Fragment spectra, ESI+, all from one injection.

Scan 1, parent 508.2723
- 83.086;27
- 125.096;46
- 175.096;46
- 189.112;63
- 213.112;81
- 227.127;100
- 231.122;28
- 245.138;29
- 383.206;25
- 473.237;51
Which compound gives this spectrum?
Mass differences fit H2O + NH3 to 473.237. By mass alone: 125.096 C8H13O+, 83.086 C6H11+. Eluted at 4.2 min.

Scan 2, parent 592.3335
- 89.060;53 (C4H9O2+)
- 97.065;91 (C6H9O+)
- 97.102;57 (C7H13+)
- 125.096;88 (C8H13O+)
- 139.075;61 (C8H11O2+)
- 141.091;64 (C8H13O2+)
- 189.112;91 (C9H17O4+)
- 213.111;51 (C11H17O4+)
- 227.127;100 (C12H19O4+)
- 401.217;97 (C20H33O8+ (C8H17NO4 lost))
Identity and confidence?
Best ion formula, uncertain: C28H50NO12+. This ion alone may not settle the call. Confidence 0.70. Eluted at 4.2 min.

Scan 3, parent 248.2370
- 91.055;46 (C7H7+ (C10H23N lost))
- 92.058;3
- 93.070;3 (C7H9+ (C10H21N lost))
- 95.086;3 (C7H11+ (C10H19N lost))
- 99.081;3
- 107.086;3 (C8H11+ (C9H19N lost))
- 121.101;4 (C9H13+ (C8H17N lost))
- 133.101;3 (C10H13+ (C7H17N lost))
- 156.174;23 (C10H22N+ (C7H8 lost))
- 248.237;100 (precursor)
Identity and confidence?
C17H30N+; most likely C17H30N as [M]+. No structure assigned. Class: Benzene and substituted derivatives. Confidence 0.71. Eluted at 4.2 min.
Possible structures for C17H30N [M]+ (probability): Benzyl-dimethyl-octylammonium, CCCCCCCC[N+](C)(C)Cc1ccccc1 (20%); none of these (80%)

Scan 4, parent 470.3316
- 81.070;10 (C6H9+)
- 87.045;100 (C4H7O2+)
- 93.070;9 (C7H9+)
- 95.086;10 (C7H11+)
- 97.102;12 (C7H13+)
- 107.086;11 (C8H11+)
- 117.091;58 (C6H13O2+)
- 125.096;18 (C8H13O+)
- 175.133;26 (C9H19O3+)
- 189.115;8
What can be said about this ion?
C22H48NO9+; most likely C22H44O9 as [M+NH4]+. No structure assigned. A better scan would help confirm this. Confidence 0.88. Eluted at 4.3 min.

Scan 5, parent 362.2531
- 83.086;63 (C6H11+)
- 91.031;65
- 95.086;56 (C7H11+)
- 97.101;69 (C7H13+)
- 107.086;49 (C8H11+)
- 109.101;50 (C8H13+)
- 125.096;99 (C8H13O+)
- 167.070;63 (C9H11O3+ (C9H25NO3 lost))
- 189.112;57 (C9H17O4+ (C9H19NO2 lost))
- 240.232;100 (C15H30NO+ (C3H6O5 lost))
Which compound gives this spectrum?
Best ion formula, uncertain: C18H36NO6+. Confidence 0.80. Eluted at 4.3 min.

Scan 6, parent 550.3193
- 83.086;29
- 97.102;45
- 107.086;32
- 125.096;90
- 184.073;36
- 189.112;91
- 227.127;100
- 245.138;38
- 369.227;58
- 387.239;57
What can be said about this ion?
By mass alone: 125.096 C8H13O+, 107.086 C8H11+, 97.102 C7H13+, 83.086 C6H11+. Eluted at 4.3 min.

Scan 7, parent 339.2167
- 81.070;66 (C6H9+)
- 83.086;56 (C6H11+)
- 95.086;66 (C7H11+)
- 107.049;72 (C7H7O+)
- 107.086;59 (C8H11+)
- 125.096;68 (C8H13O+)
- 171.138;94 (C10H19O2+ (C9H12O3 lost))
- 285.184;58 (C19H25O2+ (3 H2O lost))
- 303.195;100 (C19H27O3+ (2 H2O lost))
- 321.205;76
What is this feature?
C19H31O5+; most likely C19H30O5 as [M+H]+. No structure assigned. Confidence 0.84. Eluted at 4.4 min.

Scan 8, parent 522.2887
- 97.102;20 (C7H13+)
- 125.096;41 (C8H13O+)
- 171.101;16 (C9H15O3+)
- 189.112;68 (C9H17O4+)
- 227.127;100 (C12H19O4+)
- 228.131;17
- 245.138;28 (C12H21O5+)
- 397.222;19 (C21H33O7+ (C3H11NO4 lost))
- 487.253;32 (C24H39O10+ (H2O + NH3 lost))
- 488.257;12
Annotation?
Best ion formula, uncertain: C24H44NO11+. Eluted at 4.4 min.

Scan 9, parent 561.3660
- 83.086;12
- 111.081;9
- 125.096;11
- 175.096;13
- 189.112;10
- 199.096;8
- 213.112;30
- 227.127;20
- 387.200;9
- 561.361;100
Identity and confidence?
By mass alone: 125.096 C8H13O+, 111.081 C7H11O+, 83.086 C6H11+. Eluted at 4.4 min.

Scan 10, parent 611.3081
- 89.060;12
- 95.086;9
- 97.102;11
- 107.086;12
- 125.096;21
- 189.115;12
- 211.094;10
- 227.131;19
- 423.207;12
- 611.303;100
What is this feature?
By mass alone: 125.096 C8H13O+, 107.086 C8H11+, 97.102 C7H13+, 95.086 C7H11+, 89.060 C4H9O2+. Commonly read as 89.060 (polyethylene glycol unit), though other structures fit. Eluted at 4.4 min.

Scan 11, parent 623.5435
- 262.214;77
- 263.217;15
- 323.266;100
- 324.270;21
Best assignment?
Best ion formula, uncertain: C34H72N4NaO4+. Confidence 0.51. Eluted at 4.4 min.

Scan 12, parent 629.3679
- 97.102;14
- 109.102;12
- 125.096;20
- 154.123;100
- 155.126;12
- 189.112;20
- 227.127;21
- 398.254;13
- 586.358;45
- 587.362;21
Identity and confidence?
By mass alone: 154.123 C9H16NO+, 125.096 C8H13O+, 109.102 C8H13+, 97.102 C7H13+. Eluted at 4.4 min.

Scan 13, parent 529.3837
- 81.070;18 (C6H9+)
- 83.086;38 (C6H11+)
- 123.117;38 (C9H15+)
- 125.096;27 (C8H13O+)
- 140.143;80 (C9H18N+)
- 189.112;22 (C9H17O4+)
- 227.127;24 (C12H19O4+)
- 342.263;29 (C19H36NO4+ (C9H17NO3 lost))
- 482.384;27
- 529.384;100 (precursor)
Best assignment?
C28H53N2O7+; most likely C28H52N2O7 as [M+H]+. No structure assigned. A better scan would help confirm this. Confidence 0.78. Eluted at 4.5 min.

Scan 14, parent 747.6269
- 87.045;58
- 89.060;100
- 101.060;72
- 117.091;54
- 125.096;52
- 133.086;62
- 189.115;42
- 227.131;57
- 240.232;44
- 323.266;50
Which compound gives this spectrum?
By mass alone: 133.086 C6H13O3+, 125.096 C8H13O+, 117.091 C6H13O2+, 101.060 C5H9O2+, 89.060 C4H9O2+, 87.045 C4H7O2+. Commonly read as 133.086 (polyethylene glycol unit), 89.060 (polyethylene glycol unit), though other structures fit. Eluted at 4.5 min.

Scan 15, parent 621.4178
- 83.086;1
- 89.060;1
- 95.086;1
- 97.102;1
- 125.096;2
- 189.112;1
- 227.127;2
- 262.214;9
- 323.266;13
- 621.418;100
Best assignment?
Best ion formula, uncertain: C30H62NaO11+. This ion alone may not settle the call. Eluted at 4.5 min.

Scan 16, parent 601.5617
- 240.232;100 (C15H30NO+)
- 241.235;18
- 301.284;45 (C17H37N2O2+)
- 302.288;10
Best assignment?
Best ion formula, uncertain: C34H73N4O4+. Confidence 0.87. Eluted at 4.5 min.
Possible structures for C17H36N2O2 [2M+H]+ (probability): lauramidopropyl dimethylamine oxide, CCCCCCCCCCCC(=O)NCCC[N+](C)(C)[O-] (30%); none of these (70%)

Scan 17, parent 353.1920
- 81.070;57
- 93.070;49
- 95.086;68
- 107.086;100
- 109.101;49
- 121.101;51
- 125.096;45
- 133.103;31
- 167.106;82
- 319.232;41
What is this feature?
By mass alone: 125.096 C8H13O+, 121.101 C9H13+, 109.101 C8H13+, 107.086 C8H11+, 95.086 C7H11+, 93.070 C7H9+, 81.070 C6H9+. Eluted at 4.5 min.

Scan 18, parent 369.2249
- 81.070;28 (C6H9+)
- 93.070;19 (C7H9+)
- 95.086;100 (C7H11+)
- 107.086;17 (C8H11+)
- 109.101;68 (C8H13+)
- 111.081;17 (C7H11O+)
- 125.098;18
- 240.231;19
- 266.247;22
- 369.225;43 (precursor)
What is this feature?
Best ion formula, uncertain: C20H33O6+. This ion alone may not settle the call. Confidence 0.68. Eluted at 4.5 min.

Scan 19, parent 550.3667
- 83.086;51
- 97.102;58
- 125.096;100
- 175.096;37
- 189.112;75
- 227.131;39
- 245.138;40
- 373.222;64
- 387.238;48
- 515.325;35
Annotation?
By mass alone: 125.096 C8H13O+, 97.102 C7H13+, 83.086 C6H11+. Eluted at 4.5 min.

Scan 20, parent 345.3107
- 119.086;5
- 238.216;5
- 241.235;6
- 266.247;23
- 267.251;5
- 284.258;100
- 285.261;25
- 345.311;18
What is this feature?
Tentative formulas, best first: C19H41N2O3+ (score 0.32, explains 70%). Eluted at 4.6 min.

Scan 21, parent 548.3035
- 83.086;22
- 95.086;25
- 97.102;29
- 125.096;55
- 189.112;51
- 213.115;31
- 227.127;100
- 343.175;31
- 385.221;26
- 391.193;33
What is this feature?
By mass alone: 125.096 C8H13O+, 97.102 C7H13+, 95.086 C7H11+, 83.086 C6H11+. Eluted at 4.6 min.

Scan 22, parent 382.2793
- 81.070;6 (C6H9+)
- 95.086;7 (C7H11+)
- 109.101;27 (C8H13+)
- 119.086;5 (C9H11+)
- 171.138;100 (C10H19O2+)
- 172.141;13
- 173.117;9 (C9H17O3+)
- 240.232;5
What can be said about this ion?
C18H40NO7+; most likely C18H36O7 as [M+NH4]+. No structure assigned. Confidence 0.83. Eluted at 4.6 min.
Possible structures for C18H36O7 [M+NH4]+ (probability): CCCCCCCC(=O)OCCOCCOCCOCCOCCO (25%); none of these (75%)

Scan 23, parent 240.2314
- 81.070;17 (C6H9+ (C9H21NO lost))
- 83.086;7 (C6H11+ (C9H19NO lost))
- 86.061;6 (C4H8NO+ (C11H22 lost))
- 95.086;19 (C7H11+ (C8H19NO lost))
- 97.102;7 (C7H13+ (C8H17NO lost))
- 109.101;10 (C8H13+ (C7H17NO lost))
- 121.101;6 (C9H13+ (C6H17NO lost))
- 123.117;6 (C9H15+ (C6H15NO lost))
- 211.205;6 (C14H27O+ (CH3N lost))
- 240.232;100 (precursor)
What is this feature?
Best ion formula, uncertain: C15H30NO+. Confidence 0.77. Eluted at 4.6 min.

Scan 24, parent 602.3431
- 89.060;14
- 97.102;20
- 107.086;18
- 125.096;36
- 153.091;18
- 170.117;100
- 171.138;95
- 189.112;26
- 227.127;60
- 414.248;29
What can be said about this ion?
By mass alone: 125.096 C8H13O+, 107.086 C8H11+, 97.102 C7H13+, 89.060 C4H9O2+. Tentative formulas, best first: C32H48N3O8+ (score 0.30, explains 90%). Eluted at 4.6 min.

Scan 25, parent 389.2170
- 101.060;74 (C5H9O2+)
- 111.044;100 (C6H7O2+)
- 129.055;80 (C6H9O3+)
- 135.117;42 (C10H15+)
- 147.065;54 (C6H11O4+)
- 149.023;54 (C8H5O3+)
- 153.127;64 (C10H17O+)
- 171.138;53 (C10H19O2+)
- 281.174;22 (C16H25O4+ (C3H8O4 lost))
- 299.185;21 (C16H27O5+ (C3H6O3 lost))
What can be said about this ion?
C19H33O8+; most likely C19H32O8 as [M+H]+. No structure assigned. This ion alone may not settle the call. Confidence 0.85. Eluted at 4.6 min.

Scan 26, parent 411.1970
- 81.070;6 (C6H9+)
- 95.086;7 (C7H11+)
- 109.101;5 (C8H13+)
- 125.096;5 (C8H13O+)
- 133.065;5 (C9H9O+)
- 240.232;15
- 310.274;11
- 339.177;77 (C16H28NaO6+ (C3H4O2 lost))
- 340.180;16
- 411.197;100 (precursor)
Identity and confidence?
C19H32NaO8+; most likely C19H32O8 as [M+Na]+. No structure assigned. Confidence 0.87. Eluted at 4.6 min.

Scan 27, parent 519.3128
- 81.070;52 (C6H9+)
- 83.086;45 (C6H11+)
- 89.060;51 (C4H9O2+)
- 95.086;77 (C7H11+)
- 97.102;53 (C7H13+)
- 107.086;56 (C8H11+)
- 109.101;47 (C8H13+)
- 111.081;39 (C7H11O+)
- 125.096;100 (C8H13O+)
- 213.115;36
What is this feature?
C24H48NaO10+; most likely C24H48O10 as [M+Na]+. No structure assigned. This ion alone may not settle the call. Confidence 0.76. Eluted at 4.6 min.

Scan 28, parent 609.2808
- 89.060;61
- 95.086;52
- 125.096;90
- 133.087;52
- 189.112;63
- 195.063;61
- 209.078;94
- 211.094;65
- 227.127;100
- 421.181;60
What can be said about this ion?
By mass alone: 125.096 C8H13O+, 95.086 C7H11+, 89.060 C4H9O2+. Commonly read as 89.060 (polyethylene glycol unit), though other structures fit. Eluted at 4.7 min.

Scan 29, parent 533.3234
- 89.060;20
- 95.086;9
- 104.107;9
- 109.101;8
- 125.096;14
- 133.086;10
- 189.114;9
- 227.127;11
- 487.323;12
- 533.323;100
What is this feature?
By mass alone: 133.086 C6H13O3+, 125.096 C8H13O+, 109.101 C8H13+, 104.107 C5H14NO+, 95.086 C7H11+, 89.060 C4H9O2+. Commonly read as 133.086 (polyethylene glycol unit), 104.107 (choline), 89.060 (polyethylene glycol unit), though other structures fit. Tentative formulas, best first: C26H49N2O7S+ (score 0.08, explains 82%). Eluted at 4.7 min.

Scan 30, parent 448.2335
- 95.086;7 (C7H11+)
- 107.086;9 (C8H11+)
- 125.096;12 (C8H13O+)
- 133.065;100 (C9H9O+)
- 134.068;10
- 189.112;8 (C9H17O4+)
- 227.127;11 (C12H19O4+)
- 279.122;7 (C15H19O5+ (C9H15NO2 lost))
- 297.133;31 (C15H21O6+ (C9H13NO lost))
- 413.254;10
Identity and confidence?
C24H34NO7+; most likely C24H30O7 as [M+NH4]+. No structure assigned. Confidence 0.84. Eluted at 4.7 min.

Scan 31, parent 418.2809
- 81.070;8 (C6H9+)
- 95.086;12 (C7H11+)
- 109.101;67 (C8H13+)
- 119.086;9 (C9H11+)
- 155.107;14 (C9H15O2+)
- 173.117;36 (C9H17O3+)
- 229.143;100 (C12H21O4+ (C9H19NO3 lost))
- 230.147;15
- 383.243;58 (C21H35O6+ (H2O + NH3 lost))
- 384.246;16
Best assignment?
Best ion formula, uncertain: C21H40NO7+. Eluted at 4.7 min.

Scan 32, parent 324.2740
- 89.060;99 (C4H9O2+ (piece *CCOCCO))
- 90.063;5
- 107.071;9 (C4H11O3+ (piece *OCCOCCO))
- 133.086;55 (C6H13O3+ (piece *CCOCCOCCO))
- 151.096;10 (C6H15O4+ (piece *OCCOCCOCCO))
- 177.112;12 (C8H17O4+ (piece *CCOCCOCCOCCO))
- 195.122;100 (C8H19O5+ (piece *OCCOCCOCCOCCO))
- 196.126;11
- 307.247;22 (C16H35O5+ (NH3 lost))
- 308.251;5
What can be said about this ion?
[M+NH4]+ of C16H34O5, probably CCCCCCCCOCCOCCOCCOCCO. Class: Organooxygen compounds. Confidence 0.72. Eluted at 4.8 min.
Possible structures for C16H34O5 [M+NH4]+ (probability): CCCCCCCCOCCOCCOCCOCCO (72%); none of these (28%)

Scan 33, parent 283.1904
- 81.070;56 (C6H9+)
- 83.050;20 (C5H7O+)
- 91.055;18 (C7H7+ (C9H20O4 lost))
- 95.086;56 (C7H11+ (C9H16O4 lost))
- 101.060;71 (C5H9O2+ (C11H18O2 lost))
- 111.044;100 (C6H7O2+ (C10H20O2 lost))
- 129.055;74 (C6H9O3+ (C10H18O lost))
- 147.065;25 (C6H11O4+ (C10H16 lost))
- 240.232;72
- 254.247;15
What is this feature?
C16H27O4+; most likely C16H26O4 as [M+H]+. No structure assigned. Confidence 0.77. Eluted at 4.8 min.
Possible structures for C16H26O4 [M+H]+ (probability): CCCCCC=CC=CCOC(=O)CCCCC(=O)O (in silico) (10%); 6-(3,7-dimethylocta-2,6-dienoxy)-6-oxohexanoic acid, CC(C)=CCCC(C)=CCOC(=O)CCCCC(=O)O (6%); none of these (84%)

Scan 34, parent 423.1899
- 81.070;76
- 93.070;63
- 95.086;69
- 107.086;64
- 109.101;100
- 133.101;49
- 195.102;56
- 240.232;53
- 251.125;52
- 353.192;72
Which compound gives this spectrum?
By mass alone: 133.101 C10H13+, 109.101 C8H13+, 107.086 C8H11+, 95.086 C7H11+, 93.070 C7H9+, 81.070 C6H9+. Eluted at 4.8 min.

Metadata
Source given for the study: environmental samples
Acquired on: Q Exactive
Extract: 50% ethanol swab
Material: surface swab
Setting: roommates apartment
Study: MS Human Habitat Group 4
